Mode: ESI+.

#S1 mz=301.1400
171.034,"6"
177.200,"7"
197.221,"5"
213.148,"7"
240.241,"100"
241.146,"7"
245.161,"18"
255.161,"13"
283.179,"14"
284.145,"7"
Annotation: Tentative composition C16H22NaO4+. tR 15.8 min.

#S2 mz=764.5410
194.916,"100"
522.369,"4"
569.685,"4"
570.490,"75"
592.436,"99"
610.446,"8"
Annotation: Tentative composition C40H79NO10P+. A better scan would help confirm this. tR 15.9 min.

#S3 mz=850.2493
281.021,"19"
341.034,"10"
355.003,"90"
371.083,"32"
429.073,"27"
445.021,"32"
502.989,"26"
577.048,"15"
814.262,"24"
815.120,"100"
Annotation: Reads as siloxane background ion. A better scan would help confirm this. Estimated probability 0.93. tR 15.6 min.

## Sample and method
Mass spectrometer: LTQ Velos ETD
Preparation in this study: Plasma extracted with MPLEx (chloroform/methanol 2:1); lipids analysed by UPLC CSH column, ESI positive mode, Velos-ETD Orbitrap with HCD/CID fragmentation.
Run type: pooled QC
Method: LC-MS/MS lipidomics, positive mode
Project: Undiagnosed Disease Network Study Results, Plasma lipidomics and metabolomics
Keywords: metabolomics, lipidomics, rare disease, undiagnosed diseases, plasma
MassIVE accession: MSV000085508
